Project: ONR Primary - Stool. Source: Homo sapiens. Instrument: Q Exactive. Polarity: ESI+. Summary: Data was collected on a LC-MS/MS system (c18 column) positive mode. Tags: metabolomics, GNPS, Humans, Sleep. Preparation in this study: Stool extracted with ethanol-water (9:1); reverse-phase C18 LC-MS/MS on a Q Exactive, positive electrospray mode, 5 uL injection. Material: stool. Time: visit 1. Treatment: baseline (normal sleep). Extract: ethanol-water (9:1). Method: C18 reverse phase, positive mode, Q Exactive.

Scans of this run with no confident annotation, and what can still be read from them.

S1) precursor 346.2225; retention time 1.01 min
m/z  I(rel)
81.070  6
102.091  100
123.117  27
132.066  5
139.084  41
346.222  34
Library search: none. No formula scored well. Fragments with one fitting formula: 123.117 C9H15+, 102.091 C5H12NO+, 81.070 C6H9+.

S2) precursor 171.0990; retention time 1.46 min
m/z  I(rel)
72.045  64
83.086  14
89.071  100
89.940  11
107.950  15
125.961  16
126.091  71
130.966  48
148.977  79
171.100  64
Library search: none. No formula scored well. Fragments with one fitting formula: 126.091 C7H12NO+.

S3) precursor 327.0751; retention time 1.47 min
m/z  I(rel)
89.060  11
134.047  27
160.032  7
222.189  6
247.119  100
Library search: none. Formula candidates: C12H15N4O5S+ (78% of fragment height). Top candidate: [M+H]+ of C12H14N4O5S. Under C12H15N4O5S+: fragments: 247.119 C12H15N4O2+, 89.060 C4H9O2+. Neutral losses: SO3 to 247.119.

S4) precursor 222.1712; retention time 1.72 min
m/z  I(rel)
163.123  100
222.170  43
Likely formula C11H19N5 ([M+H]+, ion C11H20N5+). (p = 0.86).
Assigned peaks: 163.123: C10H15N2+ loss of CH5N3; 222.170: C11H20N5+ precursor

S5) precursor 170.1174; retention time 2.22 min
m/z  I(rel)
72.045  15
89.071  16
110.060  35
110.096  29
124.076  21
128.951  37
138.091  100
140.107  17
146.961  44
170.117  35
Likely formula C9H15NO2 ([M+H]+, ion C9H16NO2+). (p = 0.73).
Assigned peaks: 72.045: C3H6NO+ loss of C6H10O; 110.060: C6H8NO+ loss of C3H8O; 110.096: C7H12N+ loss of C2H4O2; 124.076: C7H10NO+ loss of C2H6O; 138.091: C8H12NO+ loss of CH4O; 140.107: C8H14NO+ loss of CH2O; 170.117: C9H16NO2+ precursor

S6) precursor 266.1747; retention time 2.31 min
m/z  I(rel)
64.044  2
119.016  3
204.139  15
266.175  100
Likely formula C15H23NO3 ([M+H]+, ion C15H24NO3+). (p = 0.89).
Assigned peaks: 204.139: C13H18NO+ loss of C2H6O2; 266.175: C15H24NO3+ precursor

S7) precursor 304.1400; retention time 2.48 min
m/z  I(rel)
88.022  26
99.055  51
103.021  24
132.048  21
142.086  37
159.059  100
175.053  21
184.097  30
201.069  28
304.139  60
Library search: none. No formula scored well. Fragments with one fitting formula: 142.086 C7H12NO2+, 99.055 C4H7N2O+.

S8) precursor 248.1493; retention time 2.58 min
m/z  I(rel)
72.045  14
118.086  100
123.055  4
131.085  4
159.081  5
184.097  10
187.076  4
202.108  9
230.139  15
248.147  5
[M+H]+ of C11H21NO5, probably CCOC(=O)CCNC(=O)C(O)C(C)(C)CO. Class: Carboxylic acids and derivatives. (p = 0.72).
Assigned peaks: 72.045: C3H6NO+ loss of C8H16O4; 118.086: C5H12NO2+ (piece *NCCC(=O)OCC); 131.085: C10H11+ loss of CH11NO5; 159.081: C11H11O+ loss of H11NO4; 184.097: C9H14NO3+ loss of C2H8O2; 202.108: C9H16NO4+ loss of C2H6O; 230.139: C11H20NO4+ loss of H2O; 248.147: C11H22NO5+ precursor
Possible structures for C11H21NO5 [M+H]+ (probability): CCOC(=O)CCNC(=O)C(O)C(C)(C)CO 0.72; something else 0.28

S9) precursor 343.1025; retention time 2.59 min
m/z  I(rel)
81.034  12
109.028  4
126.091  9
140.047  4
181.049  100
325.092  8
Tentatively COc1cc(C(=O)OCC2OC(O)C(O)C(O)C2O)cc(OC)c1O or a related isomer (C15H20O10, [M+H-H2O]+). Class: Tannins. (p = 0.57).
Assigned peaks: 81.034: C5H5O+; 109.028: C6H5O2+; 181.049: C9H9O4+ loss of C6H10O5; 325.092: C15H17O8+ loss of H2O
Possible structures for C15H20O10 [M+H-H2O]+ (probability): COc1cc(C(=O)OCC2OC(O)C(O)C(O)C2O)cc(OC)c1O 0.57; Benzoic acid + 1O, 2MeO, O-Hex, COc1cc(C(=O)OC2OC(CO)C(O)C(O)C2O)cc(OC)c1O 0.05; something else 0.38

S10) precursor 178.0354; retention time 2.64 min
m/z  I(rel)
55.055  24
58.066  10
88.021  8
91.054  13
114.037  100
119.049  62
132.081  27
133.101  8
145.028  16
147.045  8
[M+H]+ of C6H11NOS2, probably sulforaphane, C[S+]([O-])CCCCN=C=S. Class: Sulfoxides. (p = 0.81).
Assigned peaks: 55.055: C4H7+ loss of C2H5NOS2; 58.066: C3H8N+ loss of C3H4OS2; 88.021: C3H6NS+ loss of C3H6OS; 114.037: C5H8NS+ (piece *CCCCN=C=S)
Possible structures for C6H11NOS2 [M+H]+ (probability): sulforaphane, C[S+]([O-])CCCCN=C=S 0.81; C[S+]([O-])CC1CCC(=S)N1 0.04; something else 0.15

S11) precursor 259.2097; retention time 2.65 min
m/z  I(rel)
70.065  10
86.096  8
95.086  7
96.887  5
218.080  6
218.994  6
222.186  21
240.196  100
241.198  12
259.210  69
Likely formula C14H27NO3 ([M+H]+, ion C14H28NO3+). The selected precursor is its M+1 isotope peak. (p = 0.77)

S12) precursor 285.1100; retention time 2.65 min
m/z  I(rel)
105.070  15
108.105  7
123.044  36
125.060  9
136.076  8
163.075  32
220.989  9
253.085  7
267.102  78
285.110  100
Tentative composition C15H18NaO4+. Another ion of the same compound would help confirm this.

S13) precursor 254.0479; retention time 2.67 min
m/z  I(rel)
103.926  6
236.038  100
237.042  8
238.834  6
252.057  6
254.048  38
Tentative composition C11H12NO4S+. (p = 0.88).
Assigned peaks: 236.038: C11H10NO3S+ loss of H2O; 254.048: C11H12NO4S+ precursor

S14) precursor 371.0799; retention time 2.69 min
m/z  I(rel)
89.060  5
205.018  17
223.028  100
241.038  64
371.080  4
Likely metal adduct ion. (p = 0.79)

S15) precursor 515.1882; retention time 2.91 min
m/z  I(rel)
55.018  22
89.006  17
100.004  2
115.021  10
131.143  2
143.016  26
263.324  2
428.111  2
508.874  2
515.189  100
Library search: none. Formula candidates: C31H31O5S+ (70% of fragment height). Fragments with one fitting formula: 131.143 C8H19O+, 55.018 C3H3O+.

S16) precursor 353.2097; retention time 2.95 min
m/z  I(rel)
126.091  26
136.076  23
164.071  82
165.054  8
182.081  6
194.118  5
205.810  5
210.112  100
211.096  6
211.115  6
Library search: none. No formula scored well. Fragments with one fitting formula: 136.076 C8H10NO+, 126.091 C7H12NO+. Commonly read as 136.076 (tyrosine immonium), though other structures fit.

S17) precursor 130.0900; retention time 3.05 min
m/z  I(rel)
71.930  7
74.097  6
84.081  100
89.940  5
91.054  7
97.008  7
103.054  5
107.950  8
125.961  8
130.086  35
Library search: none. No formula scored well.

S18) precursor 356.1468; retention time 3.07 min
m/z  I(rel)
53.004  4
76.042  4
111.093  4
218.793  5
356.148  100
Tentative composition C18H23NNaO5+. Another ion of the same compound would help confirm this.

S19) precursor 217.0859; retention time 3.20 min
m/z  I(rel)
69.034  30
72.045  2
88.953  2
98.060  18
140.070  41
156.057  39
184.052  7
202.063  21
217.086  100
Composition C13H13O3+; not identified further. This scan alone may not settle the call. (p = 0.98).
Assigned peaks: 69.034: C4H5O+ loss of C9H8O2; 156.057: C11H8O+•; 184.052: C12H8O2+•; 202.063: C12H10O3+•; 217.086: C13H13O3+ precursor
Possible structures for C13H12O3 [M+H]+ (probability): COc1ccc2ccccc(=O)c2c1OC (in silico) 0.13; something else 0.87

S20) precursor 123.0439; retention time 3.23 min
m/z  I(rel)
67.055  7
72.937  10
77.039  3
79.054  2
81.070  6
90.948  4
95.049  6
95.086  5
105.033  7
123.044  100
Likely formula C7H6O2 ([M+H]+, ion C7H7O2+). (p = 0.71).
Assigned peaks: 67.055: C5H7+ loss of C2O2; 77.039: C6H5+ loss of CH2O2; 79.054: C6H7+ loss of CO2; 95.049: C6H7O+ loss of CO; 105.033: C7H5O+ loss of H2O; 123.044: C7H7O2+ precursor

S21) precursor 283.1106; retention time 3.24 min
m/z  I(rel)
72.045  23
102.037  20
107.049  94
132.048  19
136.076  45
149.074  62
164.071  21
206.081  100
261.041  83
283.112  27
Likely formula C13H18N2O3S ([M+H]+, ion C13H19N2O3S+). Class: Carboxylic acids and derivatives. (p = 0.89).
Assigned peaks: 72.045: C3H6NO+; 102.037: C4H8NS+ loss of C9H11NO3; 107.049: C7H7O+ loss of C6H12N2O2S; 132.048: C5H10NOS+ loss of C8H9NO2; 136.076: C8H10NO+ loss of C5H9NO2S; 149.074: C5H13N2OS+ loss of C8H6O2; 164.071: C9H10NO2+ loss of C4H9NOS; 206.081: C11H12NO3+ loss of C2H7NS; 283.112: C13H19N2O3S+ precursor
Possible structures for C13H18N2O3S [M+H]+ (probability): O=C(CCNC(=O)Cc1ccc(O)cc1)NCCS (in silico) 0.19; something else 0.81

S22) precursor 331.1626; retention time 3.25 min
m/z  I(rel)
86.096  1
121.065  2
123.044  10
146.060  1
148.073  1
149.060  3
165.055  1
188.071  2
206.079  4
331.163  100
Tentative composition C16H24N2NaO4+. (p = 0.76).
Assigned peaks: 86.096: C5H12N+; 121.065: C8H9O+; 123.044: C7H7O2+; 146.060: C9H8NO+ loss of C7H16NNaO3; 148.073: C7H11NNaO+ loss of C9H13NO3; 149.060: C9H9O2+ loss of C7H15N2NaO2; 165.055: C9H9O3+ loss of C7H15N2NaO; 188.071: C11H10NO2+ loss of C5H14NNaO2; 206.079: C9H13NNaO3+ loss of C7H11NO; 331.163: C16H24N2NaO4+ precursor

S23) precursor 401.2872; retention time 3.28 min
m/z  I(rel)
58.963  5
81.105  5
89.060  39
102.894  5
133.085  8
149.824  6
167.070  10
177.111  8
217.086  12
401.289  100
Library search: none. Formula candidates: C20H42NaO6+ (56% of fragment height). Fragments with one fitting formula: 89.060 C4H9O2+. Commonly read as 89.060 (polyethylene glycol unit), though other structures fit.

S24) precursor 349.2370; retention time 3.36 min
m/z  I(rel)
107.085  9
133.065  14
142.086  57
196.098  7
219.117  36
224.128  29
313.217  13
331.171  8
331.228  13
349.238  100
Likely formula C21H32O4 ([M+H]+, ion C21H33O4+).

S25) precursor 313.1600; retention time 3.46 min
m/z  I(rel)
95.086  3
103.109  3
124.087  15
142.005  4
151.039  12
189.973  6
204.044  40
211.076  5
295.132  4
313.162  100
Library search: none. No formula scored well. Fragments with one fitting formula: 124.087 C6H10N3+, 95.086 C7H11+.

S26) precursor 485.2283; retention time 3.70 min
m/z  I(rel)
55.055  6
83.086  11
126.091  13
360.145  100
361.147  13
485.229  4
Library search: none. No formula scored well. Fragments with one fitting formula: 126.091 C7H12NO+, 83.086 C6H11+, 55.055 C4H7+.

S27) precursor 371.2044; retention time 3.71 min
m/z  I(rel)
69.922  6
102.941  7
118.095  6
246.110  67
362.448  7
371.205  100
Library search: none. Formula candidates: C18H26F3N4O+ (45% of fragment height). Top candidate: [M+H]+ of C18H25F3N4O.

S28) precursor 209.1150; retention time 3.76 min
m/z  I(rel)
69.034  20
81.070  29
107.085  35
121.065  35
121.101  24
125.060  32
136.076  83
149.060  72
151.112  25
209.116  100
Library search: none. No formula scored well. Fragments with one fitting formula: 136.076 C8H10NO+, 81.070 C6H9+, 69.034 C4H5O+. Commonly read as 136.076 (tyrosine immonium), though other structures fit.

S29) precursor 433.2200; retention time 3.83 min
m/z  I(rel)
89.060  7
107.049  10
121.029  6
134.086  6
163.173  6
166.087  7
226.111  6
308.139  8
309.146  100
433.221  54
Tentative composition C22H34NaO7+. Another ion of the same compound would help confirm this.

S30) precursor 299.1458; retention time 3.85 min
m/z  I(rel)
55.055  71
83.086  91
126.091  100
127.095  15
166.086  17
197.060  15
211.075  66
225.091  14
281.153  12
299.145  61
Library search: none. No formula scored well. Fragments with one fitting formula: 83.086 C6H11+, 55.055 C4H7+.

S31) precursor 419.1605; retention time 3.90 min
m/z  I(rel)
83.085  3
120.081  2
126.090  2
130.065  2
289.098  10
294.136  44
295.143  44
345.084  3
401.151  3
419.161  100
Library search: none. Formula candidates: C22H25ClN4NaO+ (89% of fragment height). Fragments with one fitting formula: 83.085 C6H11+.

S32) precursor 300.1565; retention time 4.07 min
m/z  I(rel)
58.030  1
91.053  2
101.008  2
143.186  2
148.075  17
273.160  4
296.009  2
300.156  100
Tentative composition C16H23NNaO3+. (p = 0.62).
Assigned peaks: 91.053: C7H7+; 148.075: C9H10NO+ loss of C7H13NaO2; 300.156: C16H23NNaO3+ precursor

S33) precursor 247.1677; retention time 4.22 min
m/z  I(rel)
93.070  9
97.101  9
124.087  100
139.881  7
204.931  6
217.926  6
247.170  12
Possibly a dimer of the ion at 124.087. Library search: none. No formula scored well. Fragments with one fitting formula: 124.087 C6H10N3+, 97.101 C7H13+, 93.070 C7H9+.

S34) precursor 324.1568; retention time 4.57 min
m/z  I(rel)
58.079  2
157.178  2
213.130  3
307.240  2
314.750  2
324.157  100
Tentative composition C18H23NNaO3+.
